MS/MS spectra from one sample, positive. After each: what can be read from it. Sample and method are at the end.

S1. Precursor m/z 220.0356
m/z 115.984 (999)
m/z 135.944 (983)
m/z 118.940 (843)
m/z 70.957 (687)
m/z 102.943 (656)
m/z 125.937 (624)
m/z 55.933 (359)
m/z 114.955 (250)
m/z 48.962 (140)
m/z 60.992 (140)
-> Reads as inorganic or metal-containing ion. The spectrum may be mixed. It comes off at 24.1 min. CE 20.

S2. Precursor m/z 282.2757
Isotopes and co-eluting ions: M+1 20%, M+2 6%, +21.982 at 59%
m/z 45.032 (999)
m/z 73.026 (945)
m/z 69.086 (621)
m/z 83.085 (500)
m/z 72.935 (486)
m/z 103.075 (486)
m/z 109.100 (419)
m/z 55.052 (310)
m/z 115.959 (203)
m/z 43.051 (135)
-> Ion formula probably C18H36NO+. This scan alone may not settle the call. Some main peaks are unassigned, so the spectrum may be mixed. It comes off at 24.1 min. CE 20.

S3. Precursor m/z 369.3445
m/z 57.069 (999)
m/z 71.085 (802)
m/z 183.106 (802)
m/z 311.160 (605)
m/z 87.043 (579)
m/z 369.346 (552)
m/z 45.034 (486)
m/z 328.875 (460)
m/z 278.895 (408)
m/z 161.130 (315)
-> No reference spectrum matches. No confident formula. Small ions: 87.043 C4H7O2+, 71.085 C5H11+, 57.069 C4H9+, 45.034 C2H5O+. It comes off at 24.1 min. CE 20.

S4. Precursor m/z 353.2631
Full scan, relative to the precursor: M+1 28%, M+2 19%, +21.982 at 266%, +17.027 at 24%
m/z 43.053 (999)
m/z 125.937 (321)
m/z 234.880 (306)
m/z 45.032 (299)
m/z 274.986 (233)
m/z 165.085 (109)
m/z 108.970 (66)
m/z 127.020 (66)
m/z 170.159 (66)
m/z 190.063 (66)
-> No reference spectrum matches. No confident formula. Small ions: 45.032 C2H5O+, 43.053 C3H7+. It comes off at 24.1 min. CE 20.

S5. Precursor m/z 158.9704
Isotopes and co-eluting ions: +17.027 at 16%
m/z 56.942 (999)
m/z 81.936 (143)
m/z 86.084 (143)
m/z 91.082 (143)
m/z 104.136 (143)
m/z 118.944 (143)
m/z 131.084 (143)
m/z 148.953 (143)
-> Reads as inorganic or metal-containing ion. This scan alone may not settle the call. It comes off at 24.2 min. CE 20.

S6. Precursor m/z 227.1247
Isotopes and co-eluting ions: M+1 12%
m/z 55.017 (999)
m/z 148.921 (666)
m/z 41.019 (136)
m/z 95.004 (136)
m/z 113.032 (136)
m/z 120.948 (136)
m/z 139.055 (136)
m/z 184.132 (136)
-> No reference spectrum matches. No confident formula. Small ions: 55.017 C3H3O+. It comes off at 24.1 min. CE 20.

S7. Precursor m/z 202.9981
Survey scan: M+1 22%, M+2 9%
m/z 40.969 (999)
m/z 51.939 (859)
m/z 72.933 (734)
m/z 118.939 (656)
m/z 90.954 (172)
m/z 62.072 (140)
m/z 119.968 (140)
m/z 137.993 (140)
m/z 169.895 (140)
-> Reads as inorganic or metal-containing ion. It comes off at 24.1 min. CE 20.

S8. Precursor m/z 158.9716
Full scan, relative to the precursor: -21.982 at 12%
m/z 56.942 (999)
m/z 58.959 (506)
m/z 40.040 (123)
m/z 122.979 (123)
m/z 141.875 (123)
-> Reads as inorganic or metal-containing ion. It comes off at 24.1 min. CE 20.

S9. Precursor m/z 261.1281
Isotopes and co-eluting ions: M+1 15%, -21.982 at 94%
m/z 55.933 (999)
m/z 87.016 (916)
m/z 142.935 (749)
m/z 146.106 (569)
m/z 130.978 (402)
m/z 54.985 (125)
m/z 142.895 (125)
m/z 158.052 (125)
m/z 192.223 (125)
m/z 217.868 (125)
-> Composition C10H22NaO6+; not identified further. Another ion of the same compound would help confirm this. Some main peaks are unassigned, so the spectrum may be mixed. It comes off at 24.1 min. CE 20.

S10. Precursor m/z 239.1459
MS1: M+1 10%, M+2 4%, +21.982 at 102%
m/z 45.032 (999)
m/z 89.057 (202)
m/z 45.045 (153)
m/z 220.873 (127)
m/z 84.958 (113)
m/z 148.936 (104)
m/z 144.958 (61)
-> Likely formula C10H22O6 ([M+H]+, ion C10H23O6+). This scan alone may not settle the call. It comes off at 24.1 min. CE 20.
Peak assignments: 45.032 C2H5O+
Possible structures for C10H22O6 [M+H]+ (probability): pentaethylene glycol, OCCOCCOCCOCCOCCO, p=0.46; other, p=0.54

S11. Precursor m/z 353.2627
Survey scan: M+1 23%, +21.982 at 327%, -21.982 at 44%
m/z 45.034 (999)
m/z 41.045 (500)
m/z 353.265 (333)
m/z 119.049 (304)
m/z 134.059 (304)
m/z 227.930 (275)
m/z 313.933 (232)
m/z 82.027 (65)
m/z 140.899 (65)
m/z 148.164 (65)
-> Ion formula probably C21H37O4+. Another ion of the same compound would help confirm this. It comes off at 24.2 min. CE 20.

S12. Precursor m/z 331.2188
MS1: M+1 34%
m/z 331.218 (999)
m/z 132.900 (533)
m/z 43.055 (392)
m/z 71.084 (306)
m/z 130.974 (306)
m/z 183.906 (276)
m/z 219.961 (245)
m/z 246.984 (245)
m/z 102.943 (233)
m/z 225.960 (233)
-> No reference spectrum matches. No confident formula. Small ions: 71.084 C5H11+, 43.055 C3H7+. It comes off at 24.1 min. CE 20.

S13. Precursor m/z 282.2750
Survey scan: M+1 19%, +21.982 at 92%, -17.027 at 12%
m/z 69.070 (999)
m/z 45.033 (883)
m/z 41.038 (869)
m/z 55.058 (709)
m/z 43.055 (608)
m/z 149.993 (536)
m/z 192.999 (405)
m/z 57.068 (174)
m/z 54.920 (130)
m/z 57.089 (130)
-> Ion formula probably C18H36NO+. This scan alone may not settle the call. Some main peaks are unassigned, so the spectrum may be mixed. It comes off at 24.1 min. CE 20.

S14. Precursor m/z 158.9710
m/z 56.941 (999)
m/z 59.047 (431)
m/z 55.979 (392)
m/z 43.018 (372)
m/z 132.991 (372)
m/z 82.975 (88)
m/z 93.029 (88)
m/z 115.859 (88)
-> Reads as inorganic or metal-containing ion. This scan alone may not settle the call. It comes off at 24.2 min. CE 20.

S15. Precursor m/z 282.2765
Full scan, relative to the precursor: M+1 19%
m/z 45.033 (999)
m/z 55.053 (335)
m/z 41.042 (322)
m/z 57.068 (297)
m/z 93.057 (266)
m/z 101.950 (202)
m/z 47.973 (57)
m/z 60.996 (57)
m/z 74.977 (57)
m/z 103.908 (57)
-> Ion formula probably C18H36NO+. This scan alone may not settle the call. It comes off at 24.1 min. CE 20.
Peak assignments: 55.053 C4H7+; 45.033 C2H5O+
Possible structures for C18H37NO2 [M+H-H2O]+ (probability): Palmitoylethanolamide, CCCCCCCCCCCCCCCC(=O)NCCO, p=0.20; other, p=0.80

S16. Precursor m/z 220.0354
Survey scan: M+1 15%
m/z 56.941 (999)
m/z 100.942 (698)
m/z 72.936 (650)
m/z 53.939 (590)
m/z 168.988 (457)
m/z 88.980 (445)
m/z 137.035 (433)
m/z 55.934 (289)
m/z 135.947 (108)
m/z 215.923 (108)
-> Reads as inorganic or metal-containing ion. It comes off at 24.1 min. CE 20.

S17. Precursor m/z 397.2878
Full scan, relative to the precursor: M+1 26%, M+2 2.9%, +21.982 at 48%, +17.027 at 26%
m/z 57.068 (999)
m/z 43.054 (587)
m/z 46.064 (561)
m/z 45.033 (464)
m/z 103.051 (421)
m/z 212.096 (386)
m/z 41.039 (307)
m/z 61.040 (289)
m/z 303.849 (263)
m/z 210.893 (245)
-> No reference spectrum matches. No confident formula. Small ions: 57.068 C4H9+, 46.064 C2H8N+, 45.033 C2H5O+, 43.054 C3H7+, 41.039 C3H5+. It comes off at 24.1 min. CE 20.

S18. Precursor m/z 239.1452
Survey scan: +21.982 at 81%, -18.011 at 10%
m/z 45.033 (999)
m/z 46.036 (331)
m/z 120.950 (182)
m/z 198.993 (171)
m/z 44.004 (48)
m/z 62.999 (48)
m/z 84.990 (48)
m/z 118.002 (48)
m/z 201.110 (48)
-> Likely formula C10H22O6 ([M+H]+, ion C10H23O6+). This scan alone may not settle the call. It comes off at 24.1 min. CE 20.
Peak assignments: 84.990 C3HO3+; 45.033 C2H5O+
Possible structures for C10H22O6 [M+H]+ (probability): pentaethylene glycol, OCCOCCOCCOCCOCCO, p=0.26; other, p=0.74

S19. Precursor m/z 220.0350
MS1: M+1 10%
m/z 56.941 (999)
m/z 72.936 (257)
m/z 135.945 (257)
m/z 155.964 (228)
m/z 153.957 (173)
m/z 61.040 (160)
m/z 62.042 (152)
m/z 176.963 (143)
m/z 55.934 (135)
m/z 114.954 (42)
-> Reads as inorganic or metal-containing ion. It comes off at 24.1 min. CE 20.

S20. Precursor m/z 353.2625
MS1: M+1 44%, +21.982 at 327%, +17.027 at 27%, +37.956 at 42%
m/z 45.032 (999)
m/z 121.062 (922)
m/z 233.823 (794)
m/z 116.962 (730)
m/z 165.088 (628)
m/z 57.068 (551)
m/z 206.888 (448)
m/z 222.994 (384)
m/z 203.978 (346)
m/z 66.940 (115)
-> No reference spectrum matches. No confident formula. Small ions: 57.068 C4H9+, 45.032 C2H5O+. It comes off at 24.1 min. CE 20.

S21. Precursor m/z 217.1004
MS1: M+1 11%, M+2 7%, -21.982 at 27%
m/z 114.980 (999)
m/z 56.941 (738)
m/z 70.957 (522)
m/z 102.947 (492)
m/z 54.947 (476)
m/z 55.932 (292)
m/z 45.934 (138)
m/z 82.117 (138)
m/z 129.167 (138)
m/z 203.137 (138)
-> Reads as inorganic or metal-containing ion. It comes off at 24.2 min. CE 20.

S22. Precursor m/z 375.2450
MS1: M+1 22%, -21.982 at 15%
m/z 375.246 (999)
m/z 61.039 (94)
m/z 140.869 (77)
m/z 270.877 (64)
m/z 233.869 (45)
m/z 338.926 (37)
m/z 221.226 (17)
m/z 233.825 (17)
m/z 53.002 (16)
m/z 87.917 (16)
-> Ion formula probably C21H36NaO4+. Another ion of the same compound would help confirm this. It comes off at 24.1 min. CE 20.

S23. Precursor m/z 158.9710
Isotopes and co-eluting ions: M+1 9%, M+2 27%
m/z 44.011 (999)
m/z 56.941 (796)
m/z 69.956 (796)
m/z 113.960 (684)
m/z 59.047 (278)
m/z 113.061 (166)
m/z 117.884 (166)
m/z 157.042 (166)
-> Reads as inorganic or metal-containing ion. This scan alone may not settle the call. It comes off at 24.1 min. CE 20.

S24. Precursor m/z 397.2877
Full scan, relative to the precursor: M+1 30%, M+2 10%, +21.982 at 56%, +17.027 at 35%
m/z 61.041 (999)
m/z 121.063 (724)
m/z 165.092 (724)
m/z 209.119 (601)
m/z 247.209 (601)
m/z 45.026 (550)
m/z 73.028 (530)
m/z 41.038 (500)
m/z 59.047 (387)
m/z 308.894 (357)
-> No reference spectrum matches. No confident formula. Small ions: 73.028 C3H5O2+, 59.047 C3H7O+, 41.038 C3H5+. It comes off at 24.1 min. CE 20.

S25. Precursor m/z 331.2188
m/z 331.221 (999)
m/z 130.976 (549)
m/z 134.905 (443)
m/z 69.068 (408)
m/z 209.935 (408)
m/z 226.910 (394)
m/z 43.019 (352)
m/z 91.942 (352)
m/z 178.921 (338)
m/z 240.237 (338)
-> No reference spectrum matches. No confident formula. Small ions: 43.019 C2H3O+. It comes off at 24.1 min. CE 20.

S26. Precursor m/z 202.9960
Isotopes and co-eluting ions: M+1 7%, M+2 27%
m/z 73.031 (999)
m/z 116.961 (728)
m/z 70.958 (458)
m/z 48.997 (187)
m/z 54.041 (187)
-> Reads as inorganic or metal-containing ion. This scan alone may not settle the call. It comes off at 24.1 min. CE 20.

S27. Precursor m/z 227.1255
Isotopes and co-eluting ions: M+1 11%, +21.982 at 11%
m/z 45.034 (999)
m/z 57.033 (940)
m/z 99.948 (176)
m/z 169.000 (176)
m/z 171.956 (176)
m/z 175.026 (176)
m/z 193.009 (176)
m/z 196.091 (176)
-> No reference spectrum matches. Candidate ion formulas, none certain: C12H19O4+, score 0.30. Small ions: 57.033 C3H5O+, 45.034 C2H5O+. It comes off at 24.1 min. CE 20.

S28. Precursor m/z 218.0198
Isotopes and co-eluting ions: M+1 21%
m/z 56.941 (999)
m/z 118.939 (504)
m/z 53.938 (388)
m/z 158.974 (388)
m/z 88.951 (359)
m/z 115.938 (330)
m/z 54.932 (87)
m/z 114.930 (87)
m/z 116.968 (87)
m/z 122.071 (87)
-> Reads as inorganic or metal-containing ion. It comes off at 24.1 min. CE 20.

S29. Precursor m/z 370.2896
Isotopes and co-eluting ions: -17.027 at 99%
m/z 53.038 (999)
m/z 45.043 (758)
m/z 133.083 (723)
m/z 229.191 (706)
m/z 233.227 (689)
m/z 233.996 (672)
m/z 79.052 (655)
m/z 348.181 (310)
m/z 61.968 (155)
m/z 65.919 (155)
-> Ion formula probably C21H40NO4+. This scan alone may not settle the call. Some main peaks are unassigned, so the spectrum may be mixed. It comes off at 24.1 min. CE 20.

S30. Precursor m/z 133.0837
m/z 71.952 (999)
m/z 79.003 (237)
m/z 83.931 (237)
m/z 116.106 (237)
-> Ion formula probably C6H13O3+. This scan alone may not settle the call. Some main peaks are unassigned, so the spectrum may be mixed. It comes off at 24.1 min. CE 20.

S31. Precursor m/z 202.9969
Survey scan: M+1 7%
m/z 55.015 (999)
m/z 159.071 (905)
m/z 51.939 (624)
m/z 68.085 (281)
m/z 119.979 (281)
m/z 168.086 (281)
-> Reads as inorganic or metal-containing ion. This scan alone may not settle the call. It comes off at 24.2 min. CE 20.

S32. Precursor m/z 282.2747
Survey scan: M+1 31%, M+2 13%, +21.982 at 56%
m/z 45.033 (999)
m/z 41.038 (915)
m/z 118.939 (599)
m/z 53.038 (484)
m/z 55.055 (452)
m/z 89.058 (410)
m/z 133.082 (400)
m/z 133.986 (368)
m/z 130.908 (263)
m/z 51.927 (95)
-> Ion formula probably C18H36NO+. This scan alone may not settle the call. It comes off at 24.2 min. CE 20.
Peak assignments: 55.055 C4H7+; 53.038 C4H5+; 45.033 C2H5O+; 41.038 C3H5+
Possible structures for C18H37NO2 [M+H-H2O]+ (probability): Palmitoylethanolamide, CCCCCCCCCCCCCCCC(=O)NCCO, p=0.20; other, p=0.80

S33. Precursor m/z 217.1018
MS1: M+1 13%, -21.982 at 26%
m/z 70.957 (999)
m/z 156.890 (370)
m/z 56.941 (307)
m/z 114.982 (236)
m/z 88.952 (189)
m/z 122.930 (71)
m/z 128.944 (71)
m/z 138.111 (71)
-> Reads as inorganic or metal-containing ion. This scan alone may not settle the call. It comes off at 24.2 min. CE 20.

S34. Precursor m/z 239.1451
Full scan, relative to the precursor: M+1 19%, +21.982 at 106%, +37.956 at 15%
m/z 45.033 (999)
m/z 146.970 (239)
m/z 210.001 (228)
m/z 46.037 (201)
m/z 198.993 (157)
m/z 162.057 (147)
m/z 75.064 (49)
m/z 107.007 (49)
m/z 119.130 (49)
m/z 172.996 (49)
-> Likely formula C10H22O6 ([M+H]+, ion C10H23O6+). This scan alone may not settle the call. It comes off at 24.1 min. CE 20.
Peak assignments: 45.033 C2H5O+
Possible structures for C10H22O6 [M+H]+ (probability): pentaethylene glycol, OCCOCCOCCOCCOCCO, p=0.26; other, p=0.74

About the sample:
Source: Homo sapiens
Acquired on: Bruker TIMS tof MS
Preparation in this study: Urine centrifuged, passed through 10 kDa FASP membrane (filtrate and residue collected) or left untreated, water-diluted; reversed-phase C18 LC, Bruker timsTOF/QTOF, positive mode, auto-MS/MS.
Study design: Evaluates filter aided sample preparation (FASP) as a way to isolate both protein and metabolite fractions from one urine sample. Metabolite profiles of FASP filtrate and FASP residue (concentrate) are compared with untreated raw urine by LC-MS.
Material: urine
Extract: untreated raw urine
Sample: chromatography: Reversed phase; Bruker Intensity Solo 1.8 C18-2 (2.1 × 100 mm 1.8 μm 90 Å); sample source: Urine
Title: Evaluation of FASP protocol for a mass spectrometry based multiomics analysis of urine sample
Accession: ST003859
